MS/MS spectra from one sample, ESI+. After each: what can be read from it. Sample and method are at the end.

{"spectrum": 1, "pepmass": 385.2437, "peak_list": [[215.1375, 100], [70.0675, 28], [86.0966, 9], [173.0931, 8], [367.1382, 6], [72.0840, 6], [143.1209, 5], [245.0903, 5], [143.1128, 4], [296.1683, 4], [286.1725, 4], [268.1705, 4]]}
Best ion formula, uncertain: C18H33N4O5+. This scan alone may not settle the call. RT = 4.6 min

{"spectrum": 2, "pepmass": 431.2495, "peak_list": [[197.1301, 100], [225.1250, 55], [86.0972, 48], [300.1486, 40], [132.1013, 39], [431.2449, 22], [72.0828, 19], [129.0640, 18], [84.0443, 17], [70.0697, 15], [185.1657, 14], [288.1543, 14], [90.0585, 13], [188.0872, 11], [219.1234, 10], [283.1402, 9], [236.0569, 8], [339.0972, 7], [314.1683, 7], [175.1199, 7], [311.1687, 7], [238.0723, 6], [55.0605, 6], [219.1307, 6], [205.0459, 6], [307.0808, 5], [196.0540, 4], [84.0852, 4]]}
Low-mass fragments fit 86.0972 C5H12N+, 84.0443 C4H6NO+. Formula: undetermined. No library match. RT = 4.5 min

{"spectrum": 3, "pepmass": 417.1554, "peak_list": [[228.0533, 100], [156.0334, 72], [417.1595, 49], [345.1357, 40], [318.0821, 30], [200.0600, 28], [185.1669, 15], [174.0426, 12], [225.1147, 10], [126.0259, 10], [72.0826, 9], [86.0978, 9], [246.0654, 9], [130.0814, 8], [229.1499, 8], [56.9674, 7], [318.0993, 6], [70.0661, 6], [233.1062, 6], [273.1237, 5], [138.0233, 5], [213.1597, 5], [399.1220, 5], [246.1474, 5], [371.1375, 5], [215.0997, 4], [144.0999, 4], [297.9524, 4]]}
Low-mass fragments fit 86.0978 C5H12N+, 70.0661 C4H8N+. Formula: undetermined. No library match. RT = 4.5 min

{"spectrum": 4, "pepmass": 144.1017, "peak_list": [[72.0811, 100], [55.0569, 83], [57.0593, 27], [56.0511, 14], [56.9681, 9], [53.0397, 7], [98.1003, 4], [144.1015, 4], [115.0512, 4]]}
Ion formula C7H14NO2+; adduct and structure open. Some main peaks are unassigned, so the spectrum may be mixed. RT = 4.6 min

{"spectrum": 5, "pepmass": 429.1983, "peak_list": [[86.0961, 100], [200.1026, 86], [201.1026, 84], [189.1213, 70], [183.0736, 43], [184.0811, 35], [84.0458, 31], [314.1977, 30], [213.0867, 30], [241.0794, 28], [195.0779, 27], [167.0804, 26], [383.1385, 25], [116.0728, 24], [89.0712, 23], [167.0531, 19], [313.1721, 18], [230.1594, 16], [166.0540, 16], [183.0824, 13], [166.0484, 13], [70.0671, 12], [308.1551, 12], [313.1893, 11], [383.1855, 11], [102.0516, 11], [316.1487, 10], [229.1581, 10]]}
Low-mass fragments fit 89.0712 C3H9N2O+, 86.0961 C5H12N+. Formula: undetermined. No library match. RT = 4.5 min

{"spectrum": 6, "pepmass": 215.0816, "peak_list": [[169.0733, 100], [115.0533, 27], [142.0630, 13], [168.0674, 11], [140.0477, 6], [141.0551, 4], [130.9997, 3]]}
Best ion formula, uncertain: C12H11N2O2+. The call may need more than this one scan. RT = 4.4 min

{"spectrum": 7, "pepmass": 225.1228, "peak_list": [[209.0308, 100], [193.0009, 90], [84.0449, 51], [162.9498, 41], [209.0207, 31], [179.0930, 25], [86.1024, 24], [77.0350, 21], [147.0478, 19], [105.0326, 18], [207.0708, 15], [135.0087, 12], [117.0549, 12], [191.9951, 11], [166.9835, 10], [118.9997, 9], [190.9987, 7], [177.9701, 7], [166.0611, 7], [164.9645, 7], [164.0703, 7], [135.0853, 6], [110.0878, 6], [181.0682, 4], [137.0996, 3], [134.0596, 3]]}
Best ion formula, uncertain: C11H17N2O3+. Some main peaks are unassigned, so the spectrum may be mixed. RT = 4.5 min

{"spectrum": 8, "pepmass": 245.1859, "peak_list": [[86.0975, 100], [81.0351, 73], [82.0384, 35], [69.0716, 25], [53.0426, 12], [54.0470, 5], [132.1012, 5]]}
Ion formula C12H25N2O3+; adduct and structure open. This scan alone may not settle the call. RT = 4.4 min

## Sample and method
Source given for the study: vinegar
Acquired on: Agilent 5977B,  TripleTOF5600
This injection: material: commercial vinegar
Study: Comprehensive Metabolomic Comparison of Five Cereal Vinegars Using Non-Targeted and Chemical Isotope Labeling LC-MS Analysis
Tags: GC-MS, LC-MS
MassIVE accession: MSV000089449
